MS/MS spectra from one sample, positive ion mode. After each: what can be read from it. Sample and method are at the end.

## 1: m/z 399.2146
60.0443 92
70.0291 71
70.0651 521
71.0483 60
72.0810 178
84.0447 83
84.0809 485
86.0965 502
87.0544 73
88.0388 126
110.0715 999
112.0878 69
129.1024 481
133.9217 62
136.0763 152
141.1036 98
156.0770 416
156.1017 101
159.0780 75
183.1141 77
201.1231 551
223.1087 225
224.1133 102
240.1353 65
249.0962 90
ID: By mass alone: 156.1017 C8H14NO2+, 156.0770 C6H10N3O2+, 136.0763 C8H10NO+, 129.1024 C6H13N2O+, 110.0715 C5H8N3+, 88.0388 C3H6NO2+, 86.0965 C5H12N+, 84.0809 C5H10N+, 84.0447 C4H6NO+, 72.0810 C4H10N+, 70.0651 C4H8N+, 70.0291 C3H4NO+, 60.0443 C2H6NO+. Often a marker: 136.0763 (tyrosine immonium), 110.0715 (histidine immonium), 86.0965 (leucine or isoleucine immonium); isomers are possible. Retention 4.4 min. Collision energy 32.

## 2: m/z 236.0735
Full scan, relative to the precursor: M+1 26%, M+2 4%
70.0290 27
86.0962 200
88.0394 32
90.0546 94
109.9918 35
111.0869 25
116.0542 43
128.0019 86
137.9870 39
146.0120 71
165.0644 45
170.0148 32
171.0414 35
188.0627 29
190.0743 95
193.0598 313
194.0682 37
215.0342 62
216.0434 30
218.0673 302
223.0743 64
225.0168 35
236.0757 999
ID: By mass alone: 90.0546 C3H8NO2+, 70.0290 C3H4NO+. Retention 4.4 min. Collision energy 32.

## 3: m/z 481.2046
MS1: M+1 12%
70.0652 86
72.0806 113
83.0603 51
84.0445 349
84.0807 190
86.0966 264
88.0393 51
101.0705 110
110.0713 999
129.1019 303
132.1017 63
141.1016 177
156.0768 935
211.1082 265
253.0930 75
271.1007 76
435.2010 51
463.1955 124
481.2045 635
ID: Precursor loses H2O to 463.1955. By mass alone: 156.0768 C6H10N3O2+, 132.1017 C6H14NO2+, 110.0713 C5H8N3+, 101.0705 C4H9N2O+, 88.0393 C3H6NO2+, 86.0966 C5H12N+, 84.0807 C5H10N+, 84.0445 C4H6NO+, 83.0603 C4H7N2+, 72.0806 C4H10N+, 70.0652 C4H8N+. Often a marker: 110.0713 (histidine immonium), 86.0966 (leucine or isoleucine immonium), 84.0807 (lysine or pipecolate immonium); isomers are possible. Formula candidates: C20H29N6O8+ (score 0.40, explains 95%). Retention 4.2 min. Collision energy 32.

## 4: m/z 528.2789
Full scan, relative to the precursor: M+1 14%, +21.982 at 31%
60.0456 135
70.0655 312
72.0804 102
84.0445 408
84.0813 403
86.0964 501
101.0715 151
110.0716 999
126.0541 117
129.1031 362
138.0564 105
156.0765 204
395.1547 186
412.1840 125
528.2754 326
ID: By mass alone: 156.0765 C6H10N3O2+, 110.0716 C5H8N3+, 101.0715 C4H9N2O+, 86.0964 C5H12N+, 84.0813 C5H10N+, 84.0445 C4H6NO+, 72.0804 C4H10N+, 70.0655 C4H8N+. Often a marker: 110.0716 (histidine immonium), 86.0964 (leucine or isoleucine immonium), 84.0813 (lysine or pipecolate immonium); isomers are possible. Retention 4.2 min. Collision energy 32.

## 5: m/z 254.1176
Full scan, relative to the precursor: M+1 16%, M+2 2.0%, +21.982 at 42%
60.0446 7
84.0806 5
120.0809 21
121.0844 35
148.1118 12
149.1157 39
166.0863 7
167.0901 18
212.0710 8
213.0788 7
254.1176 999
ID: Precursor loses C3H6 to 212.0710. By mass alone: 148.1118 C10H14N+, 120.0809 C8H10N+, 84.0806 C5H10N+, 60.0446 C2H6NO+. Often a marker: 120.0809 (phenylalanine immonium); isomers are possible. Retention 4.3 min. Collision energy 32.

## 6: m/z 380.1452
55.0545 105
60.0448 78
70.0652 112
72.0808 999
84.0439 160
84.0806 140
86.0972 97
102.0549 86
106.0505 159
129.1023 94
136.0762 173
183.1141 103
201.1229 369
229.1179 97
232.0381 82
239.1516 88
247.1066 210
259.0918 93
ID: Tentative composition C17H22N3O7+. Another ion of the same compound would help confirm this. The spectrum may be mixed. Retention 4.3 min. Collision energy 32.
Peak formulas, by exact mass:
- 55.0545 C4H7+
- 60.0448 C2H6NO+
- 70.0652 C4H8N+
- 72.0808 C4H10N+
- 84.0439 C4H6NO+
- 84.0806 C5H10N+
- 86.0972 C5H12N+
- 102.0549 C4H8NO2+
- 106.0505 C3H8NO3+
- 129.1023 C6H13N2O+
- 136.0762 C8H10NO+
- 201.1229 C9H17N2O3+
- 229.1179 C10H17N2O4+
- 259.0918 C10H15N2O6+

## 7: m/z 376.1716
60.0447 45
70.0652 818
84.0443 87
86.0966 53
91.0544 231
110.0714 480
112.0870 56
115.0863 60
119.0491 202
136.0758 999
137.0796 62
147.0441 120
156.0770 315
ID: Formula candidates: C15H26N3O8+ (score 0.80, explains 87%). Top candidate: [M+H]+ of C15H25N3O8. Assuming C15H26N3O8+: assigned ions: 156.0770 C6H10N3O2+, 147.0441 C9H7O2+, 136.0758 C8H10NO+, 119.0491 C8H7O+, 115.0863 C5H11N2O+, 112.0870 C5H10N3+, 110.0714 C5H8N3+, 91.0544 C7H7+, 86.0966 C5H12N+, 84.0443 C4H6NO+, 70.0652 C4H8N+, 60.0447 C2H6NO+. The spectrum may be mixed. Retention 4.3 min. Collision energy 32.

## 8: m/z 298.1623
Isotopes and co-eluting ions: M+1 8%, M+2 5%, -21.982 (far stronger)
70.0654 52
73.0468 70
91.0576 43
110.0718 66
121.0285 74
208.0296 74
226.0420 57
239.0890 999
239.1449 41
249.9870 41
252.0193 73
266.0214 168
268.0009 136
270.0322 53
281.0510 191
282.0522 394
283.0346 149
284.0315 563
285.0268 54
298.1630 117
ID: Tentative composition C13H25NNaO5+. Much of the strong signal is not assigned to this ion. Retention 4.3 min. Collision energy 32.

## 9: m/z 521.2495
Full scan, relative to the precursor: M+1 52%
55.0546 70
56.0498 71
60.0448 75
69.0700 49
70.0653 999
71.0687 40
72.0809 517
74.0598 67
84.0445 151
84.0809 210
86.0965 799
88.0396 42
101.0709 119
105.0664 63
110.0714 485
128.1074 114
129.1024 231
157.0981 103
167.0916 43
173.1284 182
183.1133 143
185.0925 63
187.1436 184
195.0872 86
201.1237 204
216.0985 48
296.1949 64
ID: By mass alone: 173.1284 C8H17N2O2+, 129.1024 C6H13N2O+, 128.1074 C7H14NO+, 110.0714 C5H8N3+, 105.0664 C3H9N2O2+, 101.0709 C4H9N2O+, 86.0965 C5H12N+, 84.0809 C5H10N+, 84.0445 C4H6NO+, 74.0598 C3H8NO+, 72.0809 C4H10N+, 70.0653 C4H8N+, 60.0448 C2H6NO+, 56.0498 C3H6N+, 55.0546 C4H7+. Often a marker: 110.0714 (histidine immonium), 86.0965 (leucine or isoleucine immonium), 84.0809 (lysine or pipecolate immonium); isomers are possible. Retention 4.4 min. Collision energy 32.

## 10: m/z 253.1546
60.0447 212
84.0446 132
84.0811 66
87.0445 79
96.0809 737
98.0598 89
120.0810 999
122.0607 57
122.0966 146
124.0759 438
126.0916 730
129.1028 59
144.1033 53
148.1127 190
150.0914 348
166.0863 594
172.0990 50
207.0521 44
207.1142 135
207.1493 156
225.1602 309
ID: Precursor loses CO to 225.1602. Formula candidates: C13H21N2O3+ (score 0.93, explains 94%). Top candidate: [M+H]+ of C13H20N2O3. Assuming C13H21N2O3+: assigned ions: 225.1602 C12H21N2O2+, 207.1493 C12H19N2O+, 166.0863 C9H12NO2+, 150.0914 C9H12NO+, 148.1127 C10H14N+, 129.1028 C6H13N2O+, 126.0916 C7H12NO+, 124.0759 C7H10NO+, 122.0966 C8H12N+, 122.0607 C7H8NO+, 120.0810 C8H10N+, 98.0598 C5H8NO+, 96.0809 C6H10N+, 87.0445 C4H7O2+, 84.0811 C5H10N+, 84.0446 C4H6NO+, 60.0447 C2H6NO+. The spectrum may be mixed. Retention 4.2 min. Collision energy 32.

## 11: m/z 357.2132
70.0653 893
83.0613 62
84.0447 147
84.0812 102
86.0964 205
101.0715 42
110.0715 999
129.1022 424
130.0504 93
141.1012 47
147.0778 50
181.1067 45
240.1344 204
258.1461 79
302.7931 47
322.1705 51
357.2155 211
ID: Tentative composition C16H29N4O5+. This spectrum alone may not be enough to confirm it. The spectrum may be mixed. Retention 4.3 min. Collision energy 32.
Peak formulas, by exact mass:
- 70.0653 C4H8N+
- 83.0613 C4H7N2+
- 84.0447 C4H6NO+
- 84.0812 C5H10N+
- 86.0964 C5H12N+
- 101.0715 C4H9N2O+
- 110.0715 C5H8N3+
- 129.1022 C6H13N2O+
- 130.0504 C5H8NO3+
- 181.1067 C7H17O5+
- 240.1344 C11H18N3O3+
- 357.2155 C16H29N4O5+ (precursor)
Ranked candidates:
- PyroGlu-Val-Lys, CC(C)C(NC(=O)C1CCC(=O)N1)C(=O)NC(CCCCN)C(=O)O as [M+H]+: 0.27
- glutamylvalyllysine, CC(C)C(NC(=O)C(N)CCC(=O)O)C(=O)NC(CCCCN)C(=O)O as [M+H-H2O]+: 0.05
- other: 0.68

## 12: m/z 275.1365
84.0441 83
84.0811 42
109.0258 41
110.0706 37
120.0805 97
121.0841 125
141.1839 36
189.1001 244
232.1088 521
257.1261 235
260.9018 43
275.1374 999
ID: Tentative composition C13H20N2NaO3+. Another ion of the same compound would help confirm this. The spectrum may be mixed. Retention 4.2 min. Collision energy 32.
Peak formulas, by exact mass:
- 84.0441 C4H6NO+
- 84.0811 C5H10N+
- 109.0258 C4H6NaO2+
- 120.0805 C8H10N+
- 189.1001 C9H14N2NaO+ loss of C4H6O2
- 257.1261 C13H18N2NaO2+ loss of H2O
- 275.1374 C13H20N2NaO3+ (precursor)

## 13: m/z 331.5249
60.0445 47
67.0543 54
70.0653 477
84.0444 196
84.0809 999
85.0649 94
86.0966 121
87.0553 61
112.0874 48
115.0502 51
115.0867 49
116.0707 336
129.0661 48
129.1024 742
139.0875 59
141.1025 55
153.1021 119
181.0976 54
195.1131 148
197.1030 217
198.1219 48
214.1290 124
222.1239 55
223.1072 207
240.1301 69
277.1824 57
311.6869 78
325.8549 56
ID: By mass alone: 129.1024 C6H13N2O+, 116.0707 C5H10NO2+, 115.0502 C4H7N2O2+, 87.0553 C3H7N2O+, 86.0966 C5H12N+, 85.0649 C5H9O+, 84.0809 C5H10N+, 84.0444 C4H6NO+, 70.0653 C4H8N+, 67.0543 C5H7+. Often a marker: 84.0809 (lysine or pipecolate immonium), 84.0444 (glutamate or glutamine fragment), 70.0653 (proline immonium); isomers are possible. The spectrum may be mixed. Retention 4.4 min. Collision energy 32.

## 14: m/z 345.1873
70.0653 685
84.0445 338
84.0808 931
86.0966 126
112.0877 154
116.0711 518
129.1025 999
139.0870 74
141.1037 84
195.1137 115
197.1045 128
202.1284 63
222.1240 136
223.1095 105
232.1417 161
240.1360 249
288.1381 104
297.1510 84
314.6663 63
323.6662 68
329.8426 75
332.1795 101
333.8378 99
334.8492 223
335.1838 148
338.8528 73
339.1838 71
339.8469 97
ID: By mass alone: 139.0870 C7H11N2O+, 129.1025 C6H13N2O+, 116.0711 C5H10NO2+, 86.0966 C5H12N+, 84.0808 C5H10N+, 84.0445 C4H6NO+, 70.0653 C4H8N+. Often a marker: 84.0808 (lysine or pipecolate immonium), 84.0445 (glutamate or glutamine fragment), 70.0653 (proline immonium); isomers are possible. The spectrum may be mixed. Retention 4.4 min. Collision energy 32.

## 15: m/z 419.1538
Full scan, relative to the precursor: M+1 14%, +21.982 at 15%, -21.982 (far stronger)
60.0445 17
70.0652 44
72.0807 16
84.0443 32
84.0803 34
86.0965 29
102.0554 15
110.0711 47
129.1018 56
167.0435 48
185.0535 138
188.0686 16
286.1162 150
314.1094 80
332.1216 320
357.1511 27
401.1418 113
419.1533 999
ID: Tentative composition C17H24N4NaO7+. Retention 4.3 min. Collision energy 32.
Peak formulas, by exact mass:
- 60.0445 C2H6NO+
- 70.0652 C4H8N+
- 72.0807 C4H10N+
- 84.0443 C4H6NO+
- 84.0803 C5H10N+
- 86.0965 C5H12N+
- 102.0554 C4H8NO2+
- 110.0711 C5H8N3+
- 129.1018 C6H13N2O+
- 167.0435 C5H8N2NaO3+
- 185.0535 C5H10N2NaO4+
- 188.0686 C9H11NNaO2+
- 286.1162 C13H17N3NaO3+
- 332.1216 C14H19N3NaO5+ loss of C3H5NO2
- 419.1533 C17H24N4NaO7+ (precursor)

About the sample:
Organism or sample type: Homo sapiens
Acquired on: Thermo Q Exactive HF-X Orbitrap
Sample metadata: clinical group: normal semen quality; material: seminal plasma; birth outcome: Live birth; seminal quality: NSQ; chromatography: Reversed phase; Acquity UPLC HSS T3 C18 (100 x 2.1mm, 1.8um)
Project: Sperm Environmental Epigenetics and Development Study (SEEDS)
